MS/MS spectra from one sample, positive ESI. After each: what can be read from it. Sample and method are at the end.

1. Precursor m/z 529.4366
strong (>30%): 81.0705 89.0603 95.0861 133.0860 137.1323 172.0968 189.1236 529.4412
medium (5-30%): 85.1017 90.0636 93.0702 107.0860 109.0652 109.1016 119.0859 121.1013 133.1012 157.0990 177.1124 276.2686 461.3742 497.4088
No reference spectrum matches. No formula scored well. By mass alone: 133.1012 C10H13+, 133.0860 C6H13O3+, 121.1013 C9H13+, 119.0859 C9H11+, 109.1016 C8H13+, 109.0652 C7H9O+, 107.0860 C8H11+, 95.0861 C7H11+, 93.0702 C7H9+, 89.0603 C4H9O2+, 85.1017 C6H13+, 81.0705 C6H9+. Often a marker: 133.0860 (polyethylene glycol unit), 89.0603 (polyethylene glycol unit); isomers are possible. Retention 10.3 min.

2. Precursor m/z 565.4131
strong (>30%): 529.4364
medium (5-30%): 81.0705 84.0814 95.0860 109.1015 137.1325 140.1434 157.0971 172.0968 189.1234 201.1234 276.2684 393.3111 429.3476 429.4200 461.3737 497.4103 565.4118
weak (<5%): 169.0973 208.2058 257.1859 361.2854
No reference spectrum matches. No formula scored well. By mass alone: 140.1434 C9H18N+, 137.1325 C10H17+, 109.1015 C8H13+, 95.0860 C7H11+, 84.0814 C5H10N+, 81.0705 C6H9+. Often a marker: 84.0814 (lysine or pipecolate immonium); isomers are possible. Retention 10.3 min.

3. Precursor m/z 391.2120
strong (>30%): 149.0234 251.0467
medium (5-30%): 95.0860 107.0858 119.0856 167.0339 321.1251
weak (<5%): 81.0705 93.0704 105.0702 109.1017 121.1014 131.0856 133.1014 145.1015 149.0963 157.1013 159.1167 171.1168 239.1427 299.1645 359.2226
C22H31O6+; most likely C22H30O6 as [M+H]+. No structure assigned. Retention 10.4 min.
Peaks: 81.0705 C6H9+; 93.0704 C7H9+; 95.0860 C7H11+; 105.0702 C8H9+; 107.0858 C8H11+; 109.1017 C8H13+; 119.0856 C9H11+; 133.1014 C10H13+; 145.1015 C11H13+; 149.0234 C8H5O3+; 149.0963 C10H13O+; 159.1167 C12H15+; 167.0339 C8H7O4+; 299.1645 C19H23O3+ loss of C3H8O3

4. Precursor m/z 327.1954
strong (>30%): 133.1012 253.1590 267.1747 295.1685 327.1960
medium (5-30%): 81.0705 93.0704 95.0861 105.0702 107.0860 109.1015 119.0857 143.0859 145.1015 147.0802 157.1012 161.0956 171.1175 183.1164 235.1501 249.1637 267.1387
The ion is C21H27O3+. Retention 10.5 min.
Peaks: 81.0705 C6H9+; 93.0704 C7H9+; 95.0861 C7H11+; 105.0702 C8H9+; 107.0860 C8H11+; 109.1015 C8H13+; 119.0857 C9H11+; 133.1012 C10H13+; 143.0859 C11H11+; 145.1015 C11H13+; 147.0802 C10H11O+; 157.1012 C12H13+; 161.0956 C11H13O+; 171.1175 C13H15+; 183.1164 C14H15+; 249.1637 C19H21+ loss of C2H6O3; 253.1590 C18H21O+ loss of C3H6O2; 267.1387 C18H19O2+ loss of C3H8O; 267.1747 C19H23O+ loss of C2H4O2; 327.1960 C21H27O3+ (precursor)

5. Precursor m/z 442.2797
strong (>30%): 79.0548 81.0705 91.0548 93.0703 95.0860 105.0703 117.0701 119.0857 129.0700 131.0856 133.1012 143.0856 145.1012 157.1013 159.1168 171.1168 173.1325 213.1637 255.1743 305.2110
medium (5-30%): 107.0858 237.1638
C23H40NO7+; most likely C23H36O7 as [M+NH4]+. No structure assigned. Retention 10.8 min.
Peaks: 79.0548 C6H7+; 81.0705 C6H9+; 91.0548 C7H7+; 93.0703 C7H9+; 95.0860 C7H11+; 105.0703 C8H9+; 107.0858 C8H11+; 117.0701 C9H9+; 119.0857 C9H11+; 129.0700 C10H9+; 131.0856 C10H11+; 133.1012 C10H13+; 143.0856 C11H11+; 145.1012 C11H13+; 157.1013 C12H13+; 159.1168 C12H15+; 171.1168 C13H15+; 173.1325 C13H17+; 213.1637 C16H21+; 237.1638 C18H21+; 305.2110 C19H29O3+

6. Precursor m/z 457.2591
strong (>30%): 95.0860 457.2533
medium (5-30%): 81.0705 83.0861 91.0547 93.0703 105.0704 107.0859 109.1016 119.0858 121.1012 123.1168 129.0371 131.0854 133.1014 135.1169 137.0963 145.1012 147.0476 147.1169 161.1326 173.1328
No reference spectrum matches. Ranked ion formulas (unconfirmed): C27H37O6+, score 0.55; C28H33N4O2+, score 0.16. Under C27H37O6+: assigned ions: 173.1328 C13H17+, 161.1326 C12H17+, 147.1169 C11H15+, 145.1012 C11H13+, 137.0963 C9H13O+, 135.1169 C10H15+, 133.1014 C10H13+, 131.0854 C10H11+, 123.1168 C9H15+, 121.1012 C9H13+, 119.0858 C9H11+, 109.1016 C8H13+, 107.0859 C8H11+, 105.0704 C8H9+, 95.0860 C7H11+, 93.0703 C7H9+, 91.0547 C7H7+, 83.0861 C6H11+, 81.0705 C6H9+. Retention 10.9 min.

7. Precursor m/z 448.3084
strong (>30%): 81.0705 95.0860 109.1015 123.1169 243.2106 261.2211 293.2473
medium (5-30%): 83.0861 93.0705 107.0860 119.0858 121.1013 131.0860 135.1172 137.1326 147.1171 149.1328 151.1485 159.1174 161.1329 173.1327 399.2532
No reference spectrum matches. Ranked ion formulas (unconfirmed): C23H46NO5S+, score 0.34. By mass alone: 173.1327 C13H17+, 161.1329 C12H17+, 159.1174 C12H15+, 151.1485 C11H19+, 149.1328 C11H17+, 147.1171 C11H15+, 137.1326 C10H17+, 135.1172 C10H15+, 131.0860 C10H11+, 123.1169 C9H15+, 121.1013 C9H13+, 119.0858 C9H11+, 109.1015 C8H13+, 107.0860 C8H11+, 95.0860 C7H11+, 93.0705 C7H9+, 83.0861 C6H11+, 81.0705 C6H9+. Retention 11.2 min.

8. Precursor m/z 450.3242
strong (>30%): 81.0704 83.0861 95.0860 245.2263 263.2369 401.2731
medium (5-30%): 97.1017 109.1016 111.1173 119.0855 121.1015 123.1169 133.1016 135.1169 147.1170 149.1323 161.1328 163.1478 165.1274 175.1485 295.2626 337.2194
Ion formula probably C23H48NO5S+. Retention 11.4 min.
Peaks: 81.0704 C6H9+; 83.0861 C6H11+; 95.0860 C7H11+; 97.1017 C7H13+; 109.1016 C8H13+; 111.1173 C8H15+; 119.0855 C9H11+; 121.1015 C9H13+; 123.1169 C9H15+; 133.1016 C10H13+; 135.1169 C10H15+; 147.1170 C11H15+; 149.1323 C11H17+; 161.1328 C12H17+; 163.1478 C12H19+; 165.1274 C11H17O+; 175.1485 C13H19+; 245.2263 C18H29+; 337.2194 C20H33O2S+; 401.2731 C22H41O4S+ loss of CH7NO

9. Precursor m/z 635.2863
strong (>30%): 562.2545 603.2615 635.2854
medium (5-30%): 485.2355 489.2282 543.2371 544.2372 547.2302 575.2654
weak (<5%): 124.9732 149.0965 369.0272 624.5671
C37H39N4O6+; most likely C37H38N4O6 as [M+H]+. No structure assigned. Likely class: Tetrapyrroles and derivatives. Retention 11.5 min.
Peaks: 149.0965 C10H13O+; 543.2371 C31H33N3O6+•; 544.2372 C35H32N2O4+•; 575.2654 C35H35N4O4+ loss of C2H4O2; 603.2615 C36H35N4O5+ loss of CH4O; 635.2854 C37H39N4O6+ (precursor)

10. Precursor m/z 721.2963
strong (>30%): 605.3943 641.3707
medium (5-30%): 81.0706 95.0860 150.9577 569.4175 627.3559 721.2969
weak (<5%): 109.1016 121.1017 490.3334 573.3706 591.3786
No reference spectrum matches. No formula scored well. By mass alone: 95.0860 C7H11+, 81.0706 C6H9+. Retention 13.0 min.

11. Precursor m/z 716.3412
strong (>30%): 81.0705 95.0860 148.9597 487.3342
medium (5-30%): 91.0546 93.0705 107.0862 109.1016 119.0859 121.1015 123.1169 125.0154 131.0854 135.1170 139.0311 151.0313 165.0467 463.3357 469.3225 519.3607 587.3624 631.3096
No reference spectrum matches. No formula scored well. By mass alone: 135.1170 C10H15+, 131.0854 C10H11+, 123.1169 C9H15+, 121.1015 C9H13+, 119.0859 C9H11+, 109.1016 C8H13+, 107.0862 C8H11+, 95.0860 C7H11+, 93.0705 C7H9+, 91.0546 C7H7+, 81.0705 C6H9+. Retention 13.0 min.

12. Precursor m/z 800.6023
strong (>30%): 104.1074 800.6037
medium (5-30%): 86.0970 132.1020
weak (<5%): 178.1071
Ion formula probably C48H82NO8+. Retention 13.0 min.
Peaks: 86.0970 C5H12N+; 104.1074 C5H14NO+; 132.1020 C6H14NO2+; 800.6037 C48H82NO8+ (precursor)

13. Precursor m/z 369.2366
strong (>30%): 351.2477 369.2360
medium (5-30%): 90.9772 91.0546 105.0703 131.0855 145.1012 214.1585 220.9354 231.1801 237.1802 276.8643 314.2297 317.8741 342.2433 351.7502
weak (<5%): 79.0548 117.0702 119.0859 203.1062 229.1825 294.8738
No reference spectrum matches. No formula scored well. By mass alone: 145.1012 C11H13+, 131.0855 C10H11+, 105.0703 C8H9+, 91.0546 C7H7+. Retention 13.1 min.

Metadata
Source given for the study: environmental samples
Instrument: Q Exactive
Study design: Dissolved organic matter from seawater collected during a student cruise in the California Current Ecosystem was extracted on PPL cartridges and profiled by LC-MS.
Extract: solid-phase extraction, PPL cartridge
Setting: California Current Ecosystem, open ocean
Material: seawater dissolved organic matter
Data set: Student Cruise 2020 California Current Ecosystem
Keywords: DOM, Ocean, CCE
